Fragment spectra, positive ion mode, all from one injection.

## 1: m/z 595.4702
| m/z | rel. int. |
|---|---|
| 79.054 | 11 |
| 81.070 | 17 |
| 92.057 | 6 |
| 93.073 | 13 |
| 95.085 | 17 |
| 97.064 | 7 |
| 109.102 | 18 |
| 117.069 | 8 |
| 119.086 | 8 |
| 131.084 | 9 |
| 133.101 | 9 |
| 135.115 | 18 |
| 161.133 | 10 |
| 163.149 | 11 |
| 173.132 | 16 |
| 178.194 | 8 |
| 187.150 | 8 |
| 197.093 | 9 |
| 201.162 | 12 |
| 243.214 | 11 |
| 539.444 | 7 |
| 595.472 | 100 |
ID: Best ion formula, uncertain: C39H63O4+. Eluted at 1387 s.

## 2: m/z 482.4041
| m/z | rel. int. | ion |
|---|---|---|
| 44.939 | 6 |  |
| 45.033 | 62 | C2H5O+ |
| 46.038 | 10 |  |
| 57.070 | 23 | C4H9+ |
| 73.030 | 10 |  |
| 73.065 | 10 | C4H9O+ |
| 85.051 | 7 |  |
| 89.059 | 68 |  |
| 89.086 | 9 |  |
| 90.049 | 12 |  |
| 133.086 | 67 |  |
| 134.089 | 13 |  |
| 177.111 | 26 |  |
| 195.121 | 6 | C8H19O5+ |
| 221.135 | 7 |  |
| 239.147 | 11 | C10H23O6+ |
| 283.174 | 100 | C12H27O7+ |
| 283.985 | 6 |  |
| 284.177 | 14 |  |
| 365.097 | 9 |  |
| 403.107 | 8 |  |
| 465.385 | 6 |  |
ID: C25H56NO7+; most likely C25H52O7 as [M+NH4]+. No structure assigned. Likely class: Organooxygen compounds. Eluted at 1389 s.
Chance of each structure for C25H52O7 [M+NH4]+: CCCCCCCCCCCCCOCCOCCOCCOCCOCCOCCO 12%; CCCCCCCCCCCC(C)OCCOCCOCCOCCOCCOCCO (in silico) 7%; something else 81%

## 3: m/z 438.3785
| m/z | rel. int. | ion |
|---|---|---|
| 45.033 | 51 | C2H5O+ |
| 47.039 | 7 |  |
| 57.072 | 5 |  |
| 72.945 | 7 |  |
| 85.102 | 11 | C6H13+ |
| 89.060 | 61 |  |
| 90.064 | 8 |  |
| 93.069 | 8 | C7H9+ |
| 97.044 | 7 |  |
| 107.084 | 6 |  |
| 109.102 | 7 | C8H13+ |
| 119.086 | 6 | C9H11+ |
| 133.085 | 48 |  |
| 138.102 | 7 |  |
| 155.127 | 6 |  |
| 177.113 | 6 |  |
| 178.009 | 6 |  |
| 213.166 | 6 |  |
| 239.148 | 100 | C10H23O6+ |
| 240.149 | 8 |  |
| 241.163 | 6 |  |
| 421.351 | 6 | C23H49O6+ (loss of NH3) |
ID: Best ion formula, uncertain: C23H52NO6+. Eluted at 1390 s.
Chance of each structure for C23H48O6 [M+NH4]+: 2-[2-[2-[2-(2-tridecoxyethoxy)ethoxy]ethoxy]ethoxy]ethanol, CCCCCCCCCCCCCOCCOCCOCCOCCOCCO 38%; something else 62%

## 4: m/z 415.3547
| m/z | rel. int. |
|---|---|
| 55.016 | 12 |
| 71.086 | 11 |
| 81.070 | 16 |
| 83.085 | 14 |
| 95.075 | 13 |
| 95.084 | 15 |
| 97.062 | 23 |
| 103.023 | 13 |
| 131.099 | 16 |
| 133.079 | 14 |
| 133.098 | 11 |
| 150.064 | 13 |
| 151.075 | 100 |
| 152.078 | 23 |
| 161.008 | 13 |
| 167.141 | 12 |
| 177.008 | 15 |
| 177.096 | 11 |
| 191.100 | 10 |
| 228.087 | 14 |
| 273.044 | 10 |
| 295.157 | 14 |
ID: Best ion formula, uncertain: C28H47O2+. Some main peaks are unassigned, so the spectrum may be mixed. Eluted at 1394 s.

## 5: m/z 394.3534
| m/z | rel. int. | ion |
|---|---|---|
| 45.033 | 42 | C2H5O+ |
| 81.031 | 11 |  |
| 87.044 | 8 | C4H7O2+ |
| 89.062 | 31 |  |
| 95.087 | 8 |  |
| 105.069 | 17 | C8H9+ |
| 105.082 | 8 |  |
| 107.068 | 8 |  |
| 111.118 | 9 |  |
| 133.085 | 11 |  |
| 133.106 | 8 |  |
| 134.088 | 16 |  |
| 145.099 | 10 |  |
| 146.123 | 13 |  |
| 168.083 | 7 |  |
| 171.198 | 10 |  |
| 177.123 | 9 |  |
| 183.207 | 7 |  |
| 186.138 | 9 |  |
| 195.123 | 100 | C8H19O5+ |
| 196.122 | 15 |  |
| 237.126 | 8 |  |
ID: C21H48NO5+; most likely C21H44O5 as [M+NH4]+. No structure assigned. This scan alone may not settle the call. Eluted at 1400 s.
Chance of each structure for C21H44O5 [M+NH4]+: 2-[2-[2-(2-tridecoxyethoxy)ethoxy]ethoxy]ethanol, CCCCCCCCCCCCCOCCOCCOCCOCCO 31%; 2-[2-[2-[2-(11-methyldodecoxy)ethoxy]ethoxy]ethoxy]ethanol, CC(C)CCCCCCCCCCOCCOCCOCCOCCO 3%; 1-[2-[2-[2-(2-hexoxyethoxy)ethoxy]ethoxy]ethoxy]heptane, CCCCCCCOCCOCCOCCOCCOCCCCCC 3%; something else 63%

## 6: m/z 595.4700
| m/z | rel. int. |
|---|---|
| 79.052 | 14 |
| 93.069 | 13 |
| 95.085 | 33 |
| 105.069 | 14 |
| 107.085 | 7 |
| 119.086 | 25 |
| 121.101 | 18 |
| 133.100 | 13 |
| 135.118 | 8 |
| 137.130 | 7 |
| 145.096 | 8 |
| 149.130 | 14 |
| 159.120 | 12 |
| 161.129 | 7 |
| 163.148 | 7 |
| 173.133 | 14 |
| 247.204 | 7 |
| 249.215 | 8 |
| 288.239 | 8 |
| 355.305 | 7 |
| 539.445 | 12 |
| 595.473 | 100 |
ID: Best ion formula, uncertain: C39H63O4+. Eluted at 1422 s.

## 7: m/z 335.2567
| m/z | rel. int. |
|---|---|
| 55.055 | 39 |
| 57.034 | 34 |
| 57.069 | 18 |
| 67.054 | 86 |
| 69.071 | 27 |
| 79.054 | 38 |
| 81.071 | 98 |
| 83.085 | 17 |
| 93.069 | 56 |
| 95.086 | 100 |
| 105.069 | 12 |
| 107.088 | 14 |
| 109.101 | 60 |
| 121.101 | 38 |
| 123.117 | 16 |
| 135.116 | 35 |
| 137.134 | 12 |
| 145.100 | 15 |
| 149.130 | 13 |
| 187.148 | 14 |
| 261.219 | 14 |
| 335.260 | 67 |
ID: Formula candidates: C21H35O3+ (score 0.84, explains 83%). If C21H35O3+: peaks explained: 187.148 C14H19+, 145.100 C11H13+, 135.116 C10H15+, 123.117 C9H15+, 121.101 C9H13+, 109.101 C8H13+, 105.069 C8H9+, 95.086 C7H11+, 93.069 C7H9+, 83.085 C6H11+, 81.071 C6H9+, 79.054 C6H7+, 67.054 C5H7+, 57.069 C4H9+, 57.034 C3H5O+, 55.055 C4H7+. Eluted at 1436 s.

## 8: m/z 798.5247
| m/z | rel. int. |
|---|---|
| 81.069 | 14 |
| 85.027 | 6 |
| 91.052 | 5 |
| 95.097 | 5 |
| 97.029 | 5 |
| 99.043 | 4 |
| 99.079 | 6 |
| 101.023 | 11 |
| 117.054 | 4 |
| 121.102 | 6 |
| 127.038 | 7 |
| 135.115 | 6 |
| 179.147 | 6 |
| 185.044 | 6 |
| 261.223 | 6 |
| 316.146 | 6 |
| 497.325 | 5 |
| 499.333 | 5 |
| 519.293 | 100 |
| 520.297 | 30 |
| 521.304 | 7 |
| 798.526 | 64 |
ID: Best ion formula, uncertain: C43H77NO10P+. Eluted at 1437 s.

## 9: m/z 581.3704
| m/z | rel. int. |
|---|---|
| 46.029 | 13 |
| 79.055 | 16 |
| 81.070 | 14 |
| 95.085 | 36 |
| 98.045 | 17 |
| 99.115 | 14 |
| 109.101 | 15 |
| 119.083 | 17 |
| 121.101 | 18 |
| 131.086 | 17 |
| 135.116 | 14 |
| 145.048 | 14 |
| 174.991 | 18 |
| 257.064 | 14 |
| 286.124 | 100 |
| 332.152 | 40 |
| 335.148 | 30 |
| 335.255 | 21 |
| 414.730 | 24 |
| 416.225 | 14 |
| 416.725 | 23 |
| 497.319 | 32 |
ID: Small ions: 135.116 C10H15+, 131.086 C10H11+, 121.101 C9H13+, 109.101 C8H13+, 95.085 C7H11+, 81.070 C6H9+. Eluted at 1448 s.

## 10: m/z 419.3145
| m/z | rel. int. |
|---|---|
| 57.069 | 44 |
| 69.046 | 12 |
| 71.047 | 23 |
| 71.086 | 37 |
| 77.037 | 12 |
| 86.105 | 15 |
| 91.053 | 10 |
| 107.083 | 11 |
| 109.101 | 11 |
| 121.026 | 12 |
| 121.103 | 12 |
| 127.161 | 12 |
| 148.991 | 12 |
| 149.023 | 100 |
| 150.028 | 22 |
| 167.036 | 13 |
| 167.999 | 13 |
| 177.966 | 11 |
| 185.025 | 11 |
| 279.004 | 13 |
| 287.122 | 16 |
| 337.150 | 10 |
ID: Ion formula C26H43O4+; adduct and structure open. Some main peaks are unassigned, so the spectrum may be mixed. Eluted at 1449 s.

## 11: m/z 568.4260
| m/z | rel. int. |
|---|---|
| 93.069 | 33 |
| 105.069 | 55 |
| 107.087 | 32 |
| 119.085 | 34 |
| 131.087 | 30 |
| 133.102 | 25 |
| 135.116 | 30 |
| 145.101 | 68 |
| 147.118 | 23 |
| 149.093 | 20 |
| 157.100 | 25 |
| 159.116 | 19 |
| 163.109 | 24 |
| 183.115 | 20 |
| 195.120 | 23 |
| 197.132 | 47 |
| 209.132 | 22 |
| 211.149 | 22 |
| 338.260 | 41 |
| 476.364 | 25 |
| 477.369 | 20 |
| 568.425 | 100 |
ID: Small ions: 159.116 C12H15+, 157.100 C12H13+, 145.101 C11H13+, 135.116 C10H15+, 119.085 C9H11+, 105.069 C8H9+, 93.069 C7H9+. Eluted at 1460 s.

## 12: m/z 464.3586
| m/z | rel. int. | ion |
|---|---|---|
| 57.070 | 13 | C4H9+ |
| 73.029 | 3 |  |
| 99.116 | 5 | C7H15+ |
| 106.872 | 3 |  |
| 127.110 | 6 | C8H15O+ |
| 171.138 | 100 | C10H19O2+ |
| 172.142 | 17 |  |
| 181.049 | 2 |  |
| 182.153 | 5 | C11H20NO+ |
| 205.171 | 3 |  |
| 267.216 | 2 |  |
| 284.180 | 2 |  |
| 353.161 | 3 |  |
ID: Tentatively Tetraethylene glycol di(2-ethylhexanoate), CCCCC(CC)C(=O)OCCOCCOCCOCCOC(=O)C(CC)CCCC (C24H46O7, [M+NH4]+). Eluted at 1461 s.
Chance of each structure for C24H46O7 [M+NH4]+: Tetraethylene glycol di(2-ethylhexanoate), CCCCC(CC)C(=O)OCCOCCOCCOCCOC(=O)C(CC)CCCC 63%; something else 37%

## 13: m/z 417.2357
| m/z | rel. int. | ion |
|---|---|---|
| 67.057 | 18 |  |
| 71.085 | 40 | C5H11+ |
| 73.028 | 15 | C3H5O2+ |
| 79.054 | 19 | C6H7+ |
| 81.072 | 19 |  |
| 93.070 | 20 | C7H9+ |
| 95.086 | 24 | C7H11+ |
| 109.102 | 17 |  |
| 121.101 | 20 | C9H13+ |
| 124.164 | 15 |  |
| 127.148 | 27 | C9H19+ |
| 132.999 | 12 |  |
| 140.995 | 14 |  |
| 149.023 | 48 | C8H5O3+ |
| 151.025 | 14 |  |
| 151.075 | 100 | C9H11O2+ |
| 184.981 | 16 |  |
| 199.026 | 15 |  |
| 200.968 | 13 |  |
| 213.059 | 15 |  |
| 250.088 | 11 |  |
| 251.050 | 12 |  |
ID: Best ion formula, uncertain: C23H33N2O5+. This scan alone may not settle the call. Eluted at 1469 s.

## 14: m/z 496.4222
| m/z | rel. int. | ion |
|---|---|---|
| 45.034 | 27 | C2H5O+ |
| 57.034 | 13 | C3H5O+ |
| 80.057 | 9 |  |
| 87.042 | 9 |  |
| 89.061 | 43 |  |
| 105.066 | 12 |  |
| 123.084 | 9 |  |
| 133.085 | 27 |  |
| 136.120 | 9 |  |
| 148.880 | 12 |  |
| 151.109 | 9 |  |
| 161.133 | 9 |  |
| 177.115 | 10 |  |
| 245.893 | 12 |  |
| 280.935 | 9 |  |
| 281.249 | 9 |  |
| 283.174 | 100 | C12H27O7+ |
| 284.177 | 12 |  |
| 291.207 | 8 |  |
| 319.040 | 10 |  |
| 421.120 | 9 |  |
| 496.417 | 11 | precursor |
ID: Best ion formula, uncertain: C26H58NO7+. This scan alone may not settle the call. Eluted at 1470 s.
Chance of each structure for C26H54O7 [M+NH4]+: 3,6,9,12,15,18-Hexaoxadotriacontan-1-ol, CCCCCCCCCCCCCCOCCOCCOCCOCCOCCOCCO 21%; something else 79%

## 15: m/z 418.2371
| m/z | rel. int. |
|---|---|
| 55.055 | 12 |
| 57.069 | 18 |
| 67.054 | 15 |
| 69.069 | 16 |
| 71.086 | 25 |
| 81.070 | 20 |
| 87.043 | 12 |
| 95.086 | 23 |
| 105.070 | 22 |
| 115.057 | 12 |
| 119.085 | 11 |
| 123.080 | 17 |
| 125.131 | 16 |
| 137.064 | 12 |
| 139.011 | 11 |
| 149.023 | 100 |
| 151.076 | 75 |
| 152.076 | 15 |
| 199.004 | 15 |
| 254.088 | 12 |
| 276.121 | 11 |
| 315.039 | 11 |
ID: Small ions: 125.131 C9H17+, 123.080 C8H11O+, 119.085 C9H11+, 105.070 C8H9+, 95.086 C7H11+, 87.043 C4H7O2+, 81.070 C6H9+, 71.086 C5H11+, 69.069 C5H9+, 67.054 C5H7+, 57.069 C4H9+, 55.055 C4H7+. Eluted at 1471 s.

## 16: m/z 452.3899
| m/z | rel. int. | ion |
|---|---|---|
| 45.033 | 21 | C2H5O+ |
| 71.085 | 12 | C5H11+ |
| 81.070 | 5 | C6H9+ |
| 89.059 | 60 |  |
| 113.020 | 11 |  |
| 116.051 | 7 |  |
| 133.085 | 37 |  |
| 139.064 | 8 |  |
| 151.098 | 19 | C9H13NO+• |
| 173.130 | 7 |  |
| 177.112 | 10 |  |
| 187.039 | 11 |  |
| 197.020 | 8 |  |
| 214.885 | 8 |  |
| 227.202 | 11 |  |
| 239.150 | 100 | C10H23O6+ |
| 239.213 | 5 |  |
| 240.151 | 14 |  |
| 241.163 | 14 |  |
| 319.295 | 5 |  |
| 339.289 | 6 | C21H39O3+ |
| 435.367 | 7 | C24H51O6+ (loss of NH3) |
ID: Best ion formula, uncertain: C24H54NO6+. This scan alone may not settle the call. Eluted at 1476 s.
Chance of each structure for C24H50O6 [M+NH4]+: CCCCCCCCCCCCCCOCCOCCOCCOCCOCCO 34%; CCCCCCCOCCOCCOCCOCCOCCOCCCCCCC 4%; something else 62%

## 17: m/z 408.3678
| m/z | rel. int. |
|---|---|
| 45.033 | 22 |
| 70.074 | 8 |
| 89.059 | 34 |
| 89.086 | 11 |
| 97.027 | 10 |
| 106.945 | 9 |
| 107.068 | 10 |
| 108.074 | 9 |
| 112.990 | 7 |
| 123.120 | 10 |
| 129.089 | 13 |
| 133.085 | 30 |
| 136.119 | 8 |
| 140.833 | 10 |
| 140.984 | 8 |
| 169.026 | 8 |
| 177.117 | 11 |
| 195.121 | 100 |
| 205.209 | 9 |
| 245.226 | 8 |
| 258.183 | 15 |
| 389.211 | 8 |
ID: Best ion formula, uncertain: C22H50NO5+. Some main peaks are unassigned, so the spectrum may be mixed. Eluted at 1476 s.

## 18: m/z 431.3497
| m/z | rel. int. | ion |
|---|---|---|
| 57.070 | 42 | C4H9+ |
| 71.085 | 30 | C5H11+ |
| 71.097 | 10 |  |
| 79.055 | 11 | C6H7+ |
| 87.041 | 10 |  |
| 95.086 | 12 | C7H11+ |
| 97.100 | 13 | C7H13+ |
| 125.131 | 12 | C9H17+ |
| 137.061 | 37 |  |
| 138.064 | 11 |  |
| 143.003 | 10 |  |
| 149.061 | 10 |  |
| 151.075 | 14 | C9H11O2+ |
| 153.057 | 20 |  |
| 161.062 | 16 |  |
| 165.056 | 20 |  |
| 167.070 | 100 | C9H11O3+ |
| 178.063 | 18 |  |
| 215.182 | 10 |  |
| 221.126 | 11 |  |
| 413.348 | 17 |  |
| 431.353 | 49 | precursor |
ID: Best ion formula, uncertain: C28H47O3+. Eluted at 1482 s.

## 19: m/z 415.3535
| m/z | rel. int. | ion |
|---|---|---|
| 55.054 | 11 | C4H7+ |
| 57.070 | 14 | C4H9+ |
| 81.070 | 17 | C6H9+ |
| 96.996 | 7 |  |
| 123.084 | 15 |  |
| 131.087 | 6 |  |
| 135.079 | 6 | C9H11O+ |
| 145.048 | 6 |  |
| 147.071 | 5 |  |
| 151.076 | 100 | C9H11O2+ |
| 152.083 | 9 |  |
| 164.082 | 7 |  |
| 177.091 | 9 | C11H13O2+ |
| 178.015 | 6 |  |
| 191.107 | 18 | C12H15O2+ |
| 211.977 | 6 |  |
| 248.131 | 6 |  |
| 252.080 | 6 |  |
| 263.237 | 6 | C18H31O+ |
| 266.123 | 6 |  |
| 283.044 | 5 |  |
| 415.358 | 6 | precursor |
ID: Best ion formula, uncertain: C28H47O2+. This scan alone may not settle the call. Eluted at 1485 s.
Chance of each structure for C28H46O2 [M+H]+: dehydro-gamma-tocopherol, Cc1c(O)cc2c(c1C)OC(C)(CCCC(C)CCCC(C)CCCC(C)C)C=C2 15%; CC(=CCCC1(C)CCc2cc(O)c(C)c(C)c2O1)CCCC(C)CCCC(C)C 6%; Cc1cc(O)cc2c1OC(C)(C=CCCC(C)CCCC(C)CCCC(C)C)CC2 4%; CC(=CCCC(C)CCCC1(C)CCc2cc(O)c(C)c(C)c2O1)CCCC(C)C 3%; CC(C)=CCCC(C)CCCC(C)CCCC1(C)CCc2cc(O)c(C)c(C)c2O1 3%; something else 69%

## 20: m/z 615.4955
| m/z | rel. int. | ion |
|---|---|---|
| 81.070 | 27 | C6H9+ |
| 93.070 | 9 | C7H9+ |
| 95.086 | 16 | C7H11+ |
| 107.085 | 20 | C8H11+ |
| 109.100 | 16 |  |
| 111.118 | 9 |  |
| 121.101 | 23 | C9H13+ |
| 125.096 | 13 | C8H13O+ |
| 131.087 | 12 |  |
| 135.118 | 16 |  |
| 147.116 | 19 | C11H15+ |
| 159.114 | 11 |  |
| 161.131 | 14 |  |
| 171.116 | 11 | C13H15+ |
| 175.148 | 9 | C13H19+ |
| 185.134 | 14 |  |
| 187.145 | 9 |  |
| 261.219 | 17 | C18H29O+ |
| 335.256 | 14 | C21H35O3+ |
| 337.274 | 13 | C21H37O3+ |
| 613.482 | 29 |  |
| 615.497 | 100 | precursor |
ID: Best ion formula, uncertain: C39H67O5+. Eluted at 1491 s.

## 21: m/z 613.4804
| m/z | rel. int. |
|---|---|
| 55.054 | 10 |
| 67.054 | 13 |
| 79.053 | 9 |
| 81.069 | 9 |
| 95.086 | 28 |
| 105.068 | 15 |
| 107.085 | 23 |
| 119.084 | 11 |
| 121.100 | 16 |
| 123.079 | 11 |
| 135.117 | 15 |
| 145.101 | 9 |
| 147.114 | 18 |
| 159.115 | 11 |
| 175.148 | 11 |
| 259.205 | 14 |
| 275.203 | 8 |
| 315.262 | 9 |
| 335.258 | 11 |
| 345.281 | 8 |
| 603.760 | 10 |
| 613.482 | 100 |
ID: C39H65O5+; most likely C39H64O5 as [M+H]+. No structure assigned. Eluted at 1495 s.

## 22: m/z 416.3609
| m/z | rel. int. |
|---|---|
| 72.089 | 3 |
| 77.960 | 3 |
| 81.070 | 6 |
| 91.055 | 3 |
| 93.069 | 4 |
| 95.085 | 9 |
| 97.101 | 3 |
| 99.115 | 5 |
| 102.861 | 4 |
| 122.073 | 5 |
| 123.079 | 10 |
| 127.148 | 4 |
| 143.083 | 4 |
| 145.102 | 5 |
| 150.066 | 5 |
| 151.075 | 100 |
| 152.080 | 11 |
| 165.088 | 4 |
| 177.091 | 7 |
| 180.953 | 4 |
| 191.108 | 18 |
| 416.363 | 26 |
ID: Small ions: 95.085 C7H11+, 81.070 C6H9+. Eluted at 1496 s.

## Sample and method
Organism: Nepenthes x ventrata
MS platform: Bruker Daltonics maXis series
Material: pitcher tissue
Treatment: fed Drosophila melanogaster
Method: concentrated injection, positive mode
Time: 72 h
Extract: polar (methanol buffer)
Title: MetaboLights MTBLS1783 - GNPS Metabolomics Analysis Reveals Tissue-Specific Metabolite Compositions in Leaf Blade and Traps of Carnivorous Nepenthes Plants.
Tags: GNPS Metabolomics MetaboLights
